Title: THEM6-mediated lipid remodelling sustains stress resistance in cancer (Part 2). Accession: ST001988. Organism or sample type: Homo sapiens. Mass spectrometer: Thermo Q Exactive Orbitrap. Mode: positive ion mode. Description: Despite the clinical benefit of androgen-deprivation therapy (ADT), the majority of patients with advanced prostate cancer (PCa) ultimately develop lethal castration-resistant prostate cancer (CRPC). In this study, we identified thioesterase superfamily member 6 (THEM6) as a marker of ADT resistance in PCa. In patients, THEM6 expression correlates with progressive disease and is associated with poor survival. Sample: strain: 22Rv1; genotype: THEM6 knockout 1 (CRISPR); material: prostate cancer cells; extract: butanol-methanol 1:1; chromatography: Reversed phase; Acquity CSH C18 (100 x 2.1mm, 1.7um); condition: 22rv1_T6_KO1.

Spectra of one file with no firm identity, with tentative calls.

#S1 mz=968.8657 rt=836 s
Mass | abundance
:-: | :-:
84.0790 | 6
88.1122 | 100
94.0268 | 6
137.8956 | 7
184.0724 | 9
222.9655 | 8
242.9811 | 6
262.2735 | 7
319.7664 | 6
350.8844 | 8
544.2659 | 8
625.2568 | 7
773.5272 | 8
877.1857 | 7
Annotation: Tentative composition C62H114NO6+. Confidence 0.74.

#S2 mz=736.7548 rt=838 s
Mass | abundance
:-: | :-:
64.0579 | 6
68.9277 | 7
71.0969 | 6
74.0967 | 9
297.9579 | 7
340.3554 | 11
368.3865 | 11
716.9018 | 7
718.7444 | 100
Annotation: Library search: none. Formula: undetermined. Losses from the precursor: H2O to 718.7444. Fragments with one fitting formula: 74.0967 C4H12N+.

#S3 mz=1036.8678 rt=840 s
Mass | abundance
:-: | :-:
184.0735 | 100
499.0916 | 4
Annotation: Tentative composition C62H119NO8P+. Likely class: Glycerophospholipids. Confidence 0.70.
Fragment ions: 184.0735 = C5H15NO4P+

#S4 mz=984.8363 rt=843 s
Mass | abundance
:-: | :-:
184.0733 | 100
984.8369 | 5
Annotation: Probably PC 50:1, C58H114NO8P, as [M+H]+. Confidence 0.81.
Fragment ions: 184.0733 = C5H15NO4P+ | 984.8369 = C58H115NO8P+ precursor

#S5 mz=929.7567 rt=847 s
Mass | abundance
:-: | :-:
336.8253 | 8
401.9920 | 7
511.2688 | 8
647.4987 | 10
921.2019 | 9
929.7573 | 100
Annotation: The ion is C59H102NaO6+. Another ion of the same compound would help confirm this.

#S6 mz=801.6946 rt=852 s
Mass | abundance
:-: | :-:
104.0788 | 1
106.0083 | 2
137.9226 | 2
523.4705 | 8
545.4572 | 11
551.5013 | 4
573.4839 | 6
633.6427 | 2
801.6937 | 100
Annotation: The ion is C49H94NaO6+. Another ion of the same compound would help confirm this.

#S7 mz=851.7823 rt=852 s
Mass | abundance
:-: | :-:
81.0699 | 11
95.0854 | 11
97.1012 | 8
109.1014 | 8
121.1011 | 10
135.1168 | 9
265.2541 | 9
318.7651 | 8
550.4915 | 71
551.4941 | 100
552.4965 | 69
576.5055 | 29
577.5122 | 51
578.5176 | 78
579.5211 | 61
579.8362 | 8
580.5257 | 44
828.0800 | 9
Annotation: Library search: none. Formula: undetermined. Fragments with one fitting formula: 135.1168 C10H15+, 121.1011 C9H13+, 109.1014 C8H13+, 97.1012 C7H13+, 95.0854 C7H11+, 81.0699 C6H9+.

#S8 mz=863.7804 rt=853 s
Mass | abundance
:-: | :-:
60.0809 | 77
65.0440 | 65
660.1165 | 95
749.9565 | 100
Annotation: Tentative composition C53H103N2O6+. Another ion of the same compound would help confirm this. Some main peaks are unassigned, so the spectrum may be mixed.

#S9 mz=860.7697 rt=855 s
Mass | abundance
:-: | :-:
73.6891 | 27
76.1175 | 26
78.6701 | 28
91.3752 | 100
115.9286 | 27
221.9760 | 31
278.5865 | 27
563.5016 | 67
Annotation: The ion is C54H102NO6+. Some main peaks are unassigned, so the spectrum may be mixed.

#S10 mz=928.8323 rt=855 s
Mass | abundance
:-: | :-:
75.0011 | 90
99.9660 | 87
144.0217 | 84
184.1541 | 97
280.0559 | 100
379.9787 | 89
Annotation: Tentative composition C59H110NO6+. Some main peaks are unassigned, so the spectrum may be mixed.

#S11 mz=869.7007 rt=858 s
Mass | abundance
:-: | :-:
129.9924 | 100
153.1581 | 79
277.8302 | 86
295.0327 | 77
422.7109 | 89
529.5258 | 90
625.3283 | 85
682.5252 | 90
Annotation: The ion is C53H98KO6+. Another ion of the same compound would help confirm this. Some main peaks are unassigned, so the spectrum may be mixed.

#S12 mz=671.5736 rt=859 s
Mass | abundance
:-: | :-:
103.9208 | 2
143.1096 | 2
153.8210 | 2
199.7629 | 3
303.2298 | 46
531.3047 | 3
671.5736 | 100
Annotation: Tentatively the lipid CE 18:2 (C45H76O2, [M+Na]+). Confidence 0.56.
Fragment ions: 303.2298 = C18H32NaO2+ | 671.5736 = C45H76NaO2+ precursor

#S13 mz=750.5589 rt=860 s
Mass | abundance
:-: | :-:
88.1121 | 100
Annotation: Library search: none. Candidate ion formulas, none certain: C47H77NO4P+ (50% of fragment height). Fragments with one fitting formula: 88.1121 C5H14N+.

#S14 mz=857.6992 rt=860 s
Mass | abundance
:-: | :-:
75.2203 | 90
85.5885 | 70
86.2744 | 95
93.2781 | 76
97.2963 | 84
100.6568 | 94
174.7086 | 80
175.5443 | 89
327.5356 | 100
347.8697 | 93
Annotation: The ion is C52H98KO6+. Another ion of the same compound would help confirm this. Some main peaks are unassigned, so the spectrum may be mixed.

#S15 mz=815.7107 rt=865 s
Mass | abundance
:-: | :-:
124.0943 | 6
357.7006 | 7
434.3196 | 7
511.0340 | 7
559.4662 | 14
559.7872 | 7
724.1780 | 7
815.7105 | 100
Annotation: The ion is C50H96NaO6+. Another ion of the same compound would help confirm this.
